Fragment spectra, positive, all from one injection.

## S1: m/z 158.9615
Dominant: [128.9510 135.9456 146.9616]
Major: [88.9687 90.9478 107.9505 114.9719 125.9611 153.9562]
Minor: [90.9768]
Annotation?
Reads as inorganic or metal-containing ion. Confidence 0.80. Eluted at 0.6 min.

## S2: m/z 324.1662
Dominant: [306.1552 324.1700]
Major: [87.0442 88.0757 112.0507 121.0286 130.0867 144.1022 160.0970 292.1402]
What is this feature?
Neutral losses: H2O to 306.1552, CH4O to 292.1402, C6H12O6 to 144.1022. Tentative formulas, best first: C13H26NO8+, score 0.76. Under C13H26NO8+: fragments: 306.1552 C13H24NO7+, 292.1402 C12H22NO7+, 160.0970 C7H14NO3+, 144.1022 C7H14NO2+, 130.0867 C6H12NO2+, 121.0286 C7H5O2+, 88.0757 C4H10NO+, 87.0442 C4H7O2+. Eluted at 0.9 min.

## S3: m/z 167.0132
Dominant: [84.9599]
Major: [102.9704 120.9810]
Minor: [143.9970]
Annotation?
Reads as inorganic or metal-containing ion. Confidence 0.80. Eluted at 0.9 min.

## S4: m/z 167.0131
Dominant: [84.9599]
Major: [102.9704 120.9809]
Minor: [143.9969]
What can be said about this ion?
Reads as inorganic or metal-containing ion. Confidence 0.80. Eluted at 1.0 min.

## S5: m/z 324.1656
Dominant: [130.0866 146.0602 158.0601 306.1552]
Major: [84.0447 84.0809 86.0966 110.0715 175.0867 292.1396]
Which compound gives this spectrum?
Best ion formula, uncertain: C13H26NO8+. Confidence 0.80. Eluted at 1.2 min.
Peaks: 84.0447 C4H6NO+; 84.0809 C5H10N+; 86.0966 C5H12N+; 130.0866 C6H12NO2+; 146.0602 C9H8NO+; 158.0601 C10H8NO+; 292.1396 C12H22NO7+ (loss of CH4O); 306.1552 C13H24NO7+ (loss of H2O)

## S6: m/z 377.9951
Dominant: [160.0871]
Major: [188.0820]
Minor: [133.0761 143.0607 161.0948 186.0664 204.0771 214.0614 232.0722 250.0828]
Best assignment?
Small ions: 160.0871 C9H10N3+, 143.0607 C9H7N2+, 133.0761 C8H9N2+. Eluted at 1.3 min.

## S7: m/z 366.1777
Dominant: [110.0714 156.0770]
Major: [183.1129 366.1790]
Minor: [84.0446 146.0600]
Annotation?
[M+H-H2O]+ of C16H25N5O6; a weak lead is CC(C)C(NC(=O)C(N)CCC(=O)O)C(=O)NC(Cc1cnc[nH]1)C(=O)O or something close to it. Confidence 0.51. Eluted at 1.3 min.
Structure candidates, most likely first: CC(C)C(NC(=O)C(N)CCC(=O)O)C(=O)NC(Cc1cnc[nH]1)C(=O)O as [M+H-H2O]+ 0.41; CC(C)C(NC(=O)C1CCC(=O)N1)C(=O)NC(Cc1cnc[nH]1)C(=O)O as [M+H]+ (in silico) 0.06; something else 0.53
Peaks: 84.0446 C4H6NO+; 110.0714 C5H8N3+; 146.0600 C9H8NO+; 156.0770 C6H10N3O2+; 183.1129 C9H15N2O2+; 366.1790 C16H24N5O5+ precursor

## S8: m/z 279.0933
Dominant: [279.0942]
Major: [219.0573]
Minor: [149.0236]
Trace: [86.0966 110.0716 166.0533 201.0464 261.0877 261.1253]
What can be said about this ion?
Best ion formula, uncertain: C18H16OP+. Eluted at 1.3 min.

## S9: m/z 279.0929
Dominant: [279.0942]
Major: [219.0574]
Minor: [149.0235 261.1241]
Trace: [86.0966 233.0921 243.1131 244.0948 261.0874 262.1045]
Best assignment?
Best ion formula, uncertain: C18H16OP+. Eluted at 1.6 min.

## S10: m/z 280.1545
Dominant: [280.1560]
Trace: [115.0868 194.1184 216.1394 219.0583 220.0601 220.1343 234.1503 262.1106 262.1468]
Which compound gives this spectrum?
The ion is C15H22NO4+. Confidence 0.95. Eluted at 1.6 min.
Peaks: 194.1184 C11H16NO2+ (loss of C4H6O2); 216.1394 C14H18NO+ (loss of CH2O2 + H2O); 220.1343 C13H18NO2+ (loss of C2H4O2); 280.1560 C15H22NO4+ precursor

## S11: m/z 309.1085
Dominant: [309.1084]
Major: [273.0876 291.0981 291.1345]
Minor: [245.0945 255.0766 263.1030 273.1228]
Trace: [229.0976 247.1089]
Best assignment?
Likely formula C14H16N2O6 ([M+H]+, ion C14H17N2O6+). Confidence 0.86. Eluted at 1.6 min.
Peaks: 229.0976 C13H13N2O2+ (loss of CH4O4); 247.1089 C13H15N2O3+ (loss of CH2O3); 255.0766 C14H11N2O3+ (loss of 3 H2O); 263.1030 C13H15N2O4+ (loss of CH2O2); 273.0876 C14H13N2O4+ (loss of 2 H2O); 291.0981 C14H15N2O5+ (loss of H2O); 309.1084 C14H17N2O6+ precursor

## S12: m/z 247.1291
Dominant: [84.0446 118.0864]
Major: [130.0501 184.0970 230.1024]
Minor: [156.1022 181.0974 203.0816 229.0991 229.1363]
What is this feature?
Tentatively gamma-glutamylvaline, CC(C)C(NC(=O)CCC(N)C(=O)O)C(=O)O (C10H18N2O5, [M+H]+). Confidence 0.70. Eluted at 1.7 min.
Structure candidates for C10H18N2O5 [M+H]+, most likely first: gamma-glutamylvaline, CC(C)C(NC(=O)CCC(N)C(=O)O)C(=O)O 0.70; 2-amino-5-[[(1S)-1-carboxybutyl]amino]-5-oxopentanoic acid, CCCC(NC(=O)CCC(N)C(=O)O)C(=O)O 0.08; something else 0.22
Peaks: 84.0446 C4H6NO+; 118.0864 C5H12NO2+; 130.0501 C5H8NO3+; 156.1022 C8H14NO2+ (loss of C2H5NO3); 181.0974 C9H13N2O2+ (loss of CH6O3); 184.0970 C9H14NO3+ (loss of CH5NO2); 230.1024 C10H16NO5+ (loss of NH3)

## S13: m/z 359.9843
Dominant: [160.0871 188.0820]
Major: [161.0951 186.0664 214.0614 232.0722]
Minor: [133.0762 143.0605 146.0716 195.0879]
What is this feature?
Small ions: 146.0716 C8H8N3+, 143.0605 C9H7N2+, 133.0762 C8H9N2+. Eluted at 1.7 min.

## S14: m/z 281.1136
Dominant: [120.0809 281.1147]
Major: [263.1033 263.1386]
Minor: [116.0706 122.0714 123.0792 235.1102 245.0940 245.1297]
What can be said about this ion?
Likely formula C13H16N2O5 ([M+H]+, ion C13H17N2O5+). Confidence 0.84. Eluted at 1.7 min.
Peaks: 116.0706 C5H10NO2+; 120.0809 C8H10N+; 263.1033 C13H15N2O4+ (loss of H2O); 281.1147 C13H17N2O5+ precursor

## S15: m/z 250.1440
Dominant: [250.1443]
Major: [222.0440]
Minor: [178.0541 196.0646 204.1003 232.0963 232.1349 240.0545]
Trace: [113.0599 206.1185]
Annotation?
Best ion formula, uncertain: C14H20NO3+. Eluted at 1.7 min.

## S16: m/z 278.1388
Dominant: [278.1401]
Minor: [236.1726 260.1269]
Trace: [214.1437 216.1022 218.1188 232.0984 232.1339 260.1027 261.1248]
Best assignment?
Best ion formula, uncertain: C15H20NO4+. Eluted at 1.8 min.

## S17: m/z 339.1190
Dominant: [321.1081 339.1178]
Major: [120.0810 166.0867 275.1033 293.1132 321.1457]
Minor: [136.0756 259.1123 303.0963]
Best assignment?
Likely formula C15H18N2O7 ([M+H]+, ion C15H19N2O7+). Confidence 0.83. Eluted at 1.8 min.
Peaks: 120.0810 C8H10N+; 136.0756 C8H10NO+; 166.0867 C9H12NO2+; 275.1033 C14H15N2O4+ (loss of CH2O2 + H2O); 293.1132 C14H17N2O5+ (loss of CH2O2); 321.1081 C15H17N2O6+ (loss of H2O); 339.1178 C15H19N2O7+ precursor

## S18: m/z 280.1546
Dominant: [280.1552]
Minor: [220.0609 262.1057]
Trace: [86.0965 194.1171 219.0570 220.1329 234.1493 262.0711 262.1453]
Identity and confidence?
Best ion formula, uncertain: C15H22NO4+. Eluted at 1.8 min.

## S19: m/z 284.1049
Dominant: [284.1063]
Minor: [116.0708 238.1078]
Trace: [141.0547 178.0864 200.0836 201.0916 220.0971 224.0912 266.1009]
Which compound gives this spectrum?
Reads as calcium adduct ion (CaC11H20N2O4+). Confidence 0.59. Eluted at 1.8 min.

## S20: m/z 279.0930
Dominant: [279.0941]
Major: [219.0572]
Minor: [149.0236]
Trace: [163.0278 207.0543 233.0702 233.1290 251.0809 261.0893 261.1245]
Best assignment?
Best ion formula, uncertain: C18H16OP+. Eluted at 1.8 min.

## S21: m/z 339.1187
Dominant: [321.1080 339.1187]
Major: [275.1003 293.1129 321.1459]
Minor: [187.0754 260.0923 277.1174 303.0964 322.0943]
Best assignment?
Likely formula C15H18N2O7 ([M+H]+, ion C15H19N2O7+). Confidence 0.72. Eluted at 1.9 min.
Peaks: 187.0754 C12H11O2+; 260.0923 C14H14NO4+ (loss of CH5NO3); 275.1003 C11H17NO7+•; 293.1129 C14H17N2O5+ (loss of CH2O2); 321.1080 C15H17N2O6+ (loss of H2O); 339.1187 C15H19N2O7+ precursor

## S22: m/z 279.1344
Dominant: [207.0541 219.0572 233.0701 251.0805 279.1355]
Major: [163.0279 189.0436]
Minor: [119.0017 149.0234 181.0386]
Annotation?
The ion is C14H19N2O4+. This scan alone may not settle the call. Eluted at 1.9 min.

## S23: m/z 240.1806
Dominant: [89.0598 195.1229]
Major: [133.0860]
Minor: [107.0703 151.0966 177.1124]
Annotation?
[M+NH4]+ of C10H22O5, probably 3,6,9,12-Tetraoxatetradecan-1-ol, CCOCCOCCOCCOCCO. Confidence 0.73. Eluted at 1.9 min.
Structure candidates for C10H22O5 [M+NH4]+, most likely first: 3,6,9,12-Tetraoxatetradecan-1-ol, CCOCCOCCOCCOCCO 0.73; something else 0.27
Peaks: 89.0598 C4H9O2+; 107.0703 C4H11O3+; 151.0966 C6H15O4+ (loss of C4H11NO); 177.1124 C8H17O4+ (loss of C2H9NO); 195.1229 C8H19O5+ (loss of C2H7N)

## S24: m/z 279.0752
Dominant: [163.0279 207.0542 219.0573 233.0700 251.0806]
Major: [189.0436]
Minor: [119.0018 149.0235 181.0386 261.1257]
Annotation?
Reads as metal adduct ion. Confidence 0.60. Eluted at 1.9 min.

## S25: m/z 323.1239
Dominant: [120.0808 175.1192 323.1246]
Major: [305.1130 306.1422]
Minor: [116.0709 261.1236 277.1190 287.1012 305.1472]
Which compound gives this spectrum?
Likely formula C15H18N2O6 ([M+H]+, ion C15H19N2O6+). Confidence 0.76. Eluted at 1.9 min.
Peaks: 116.0709 C5H10NO2+; 120.0808 C8H10N+; 261.1236 C14H17N2O3+ (loss of CH2O3); 277.1190 C14H17N2O4+ (loss of CH2O2); 305.1130 C15H17N2O5+ (loss of H2O); 323.1246 C15H19N2O6+ precursor

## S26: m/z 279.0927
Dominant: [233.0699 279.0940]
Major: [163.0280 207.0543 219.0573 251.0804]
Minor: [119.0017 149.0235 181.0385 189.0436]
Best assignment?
Best ion formula, uncertain: C18H16OP+. Some main peaks are unassigned, so the spectrum may be mixed. Eluted at 1.9 min.

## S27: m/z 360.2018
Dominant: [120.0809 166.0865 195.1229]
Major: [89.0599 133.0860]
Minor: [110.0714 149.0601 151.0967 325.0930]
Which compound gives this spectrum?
Best ion formula, uncertain: C17H30NO7+. This ion alone may not settle the call. Confidence 0.54. Eluted at 2.0 min.
Peaks: 89.0599 C4H9O2+; 120.0809 C8H10N+; 133.0860 C6H13O3+; 149.0601 C9H9O2+; 151.0967 C6H15O4+; 166.0865 C9H12NO2+; 195.1229 C8H19O5+

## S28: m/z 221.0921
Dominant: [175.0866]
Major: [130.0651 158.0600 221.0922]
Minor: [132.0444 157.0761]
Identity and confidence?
Tentatively Oxindolylalanine, NC(CC1C(=O)Nc2ccccc21)C(=O)O (C11H12N2O3, [M+H]+). Likely class: Indoles and derivatives. Confidence 0.64. Eluted at 2.0 min.
Structure candidates for C11H12N2O3 [M+H]+, most likely first: Oxindolylalanine, NC(CC1C(=O)Nc2ccccc21)C(=O)O 0.64; O=C(O)C1CC2c3ccccc3NOC2N1 0.04; 2-(3-amino-2-oxo-3,4-dihydro-1H-quinolin-4-yl)acetic acid, NC1C(=O)Nc2ccccc2C1CC(=O)O 0.04; O=C(O)C1CC2(O)c3ccccc3NC2N1 0.03; something else 0.25
Peaks: 130.0651 C9H8N+ (loss of C2H5NO3); 132.0444 C8H6NO+ (loss of C3H7NO2); 157.0761 C10H9N2+ (loss of CH2O2 + H2O); 158.0600 C10H8NO+ (loss of CH5NO2); 175.0866 C10H11N2O+ (loss of CH2O2); 221.0922 C11H13N2O3+ precursor

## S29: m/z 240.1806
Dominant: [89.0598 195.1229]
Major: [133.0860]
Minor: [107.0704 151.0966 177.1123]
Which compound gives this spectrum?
[M+NH4]+ of C10H22O5, probably 3,6,9,12-Tetraoxatetradecan-1-ol, CCOCCOCCOCCOCCO. Confidence 0.73. Eluted at 2.0 min.
Structure candidates for C10H22O5 [M+NH4]+, most likely first: 3,6,9,12-Tetraoxatetradecan-1-ol, CCOCCOCCOCCOCCO 0.73; something else 0.27
Peaks: 89.0598 C4H9O2+; 107.0704 C4H11O3+; 151.0966 C6H15O4+ (loss of C4H11NO); 177.1123 C8H17O4+ (loss of C2H9NO); 195.1229 C8H19O5+ (loss of C2H7N)

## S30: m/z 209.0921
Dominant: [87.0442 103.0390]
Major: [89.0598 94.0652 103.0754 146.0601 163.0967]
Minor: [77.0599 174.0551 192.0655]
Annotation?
Best structure, with high confidence: Kynurenine, Nc1ccccc1C(=O)CC(N)C(=O)O (C10H12N2O3, [M+H]+). This scan alone may not settle the call. Confidence 0.92. Eluted at 2.0 min.
Structure candidates for C10H12N2O3 [M+H]+, most likely first: Kynurenine, Nc1ccccc1C(=O)CC(N)C(=O)O 0.92; something else 0.08
Peaks: 77.0599 C3H9O2+; 87.0442 C4H7O2+; 89.0598 C4H9O2+; 94.0652 C6H8N+; 103.0390 C4H7O3+; 146.0601 C9H8NO+ (loss of CH5NO2); 174.0551 C10H8NO2+ (loss of H2O + NH3); 192.0655 C10H10NO3+ (loss of NH3)

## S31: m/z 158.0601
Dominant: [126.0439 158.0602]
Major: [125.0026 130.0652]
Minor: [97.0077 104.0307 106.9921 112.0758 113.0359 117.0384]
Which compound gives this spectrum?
The ion is C10H8NO+. This scan alone may not settle the call. Some main peaks are unassigned, so the spectrum may be mixed. Eluted at 2.1 min.

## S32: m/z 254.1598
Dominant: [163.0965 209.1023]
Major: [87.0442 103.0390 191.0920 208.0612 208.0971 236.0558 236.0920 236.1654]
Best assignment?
Likely formula C10H20O6 ([M+NH4]+, ion C10H24NO6+). Confidence 0.77. Eluted at 2.1 min.
Peaks: 87.0442 C4H7O2+; 103.0390 C4H7O3+; 163.0965 C7H15O4+ (loss of C3H9NO2); 191.0920 C8H15O5+ (loss of C2H9NO); 209.1023 C8H17O6+ (loss of C2H7N)

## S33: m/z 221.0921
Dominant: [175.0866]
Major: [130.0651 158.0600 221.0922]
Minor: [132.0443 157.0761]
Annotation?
Tentatively Oxindolylalanine, NC(CC1C(=O)Nc2ccccc21)C(=O)O (C11H12N2O3, [M+H]+). Confidence 0.64. Eluted at 2.1 min.
Structure candidates for C11H12N2O3 [M+H]+, most likely first: Oxindolylalanine, NC(CC1C(=O)Nc2ccccc21)C(=O)O 0.64; O=C(O)C1CC2c3ccccc3NOC2N1 0.04; 2-(3-amino-2-oxo-3,4-dihydro-1H-quinolin-4-yl)acetic acid, NC1C(=O)Nc2ccccc2C1CC(=O)O 0.04; O=C(O)C1CC2(O)c3ccccc3NC2N1 0.03; something else 0.25
Peaks: 130.0651 C9H8N+ (loss of C2H5NO3); 132.0443 C8H6NO+ (loss of C3H7NO2); 157.0761 C10H9N2+ (loss of CH2O2 + H2O); 158.0600 C10H8NO+ (loss of CH5NO2); 175.0866 C10H11N2O+ (loss of CH2O2); 221.0922 C11H13N2O3+ precursor

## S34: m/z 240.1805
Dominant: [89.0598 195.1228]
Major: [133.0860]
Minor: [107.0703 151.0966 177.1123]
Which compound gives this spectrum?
[M+NH4]+ of C10H22O5, probably 3,6,9,12-Tetraoxatetradecan-1-ol, CCOCCOCCOCCOCCO. Confidence 0.73. Eluted at 2.1 min.
Structure candidates for C10H22O5 [M+NH4]+, most likely first: 3,6,9,12-Tetraoxatetradecan-1-ol, CCOCCOCCOCCOCCO 0.73; something else 0.27
Peaks: 89.0598 C4H9O2+; 107.0703 C4H11O3+; 151.0966 C6H15O4+ (loss of C4H11NO); 177.1123 C8H17O4+ (loss of C2H9NO); 195.1228 C8H19O5+ (loss of C2H7N)

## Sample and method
Source given for the study: environmental samples
Acquired on: Q Exactive
Method: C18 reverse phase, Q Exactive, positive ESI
Extract: solid phase extraction (PPL), methanol
Material: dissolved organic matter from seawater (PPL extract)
Project: Lab ETNP 2017 and 2018
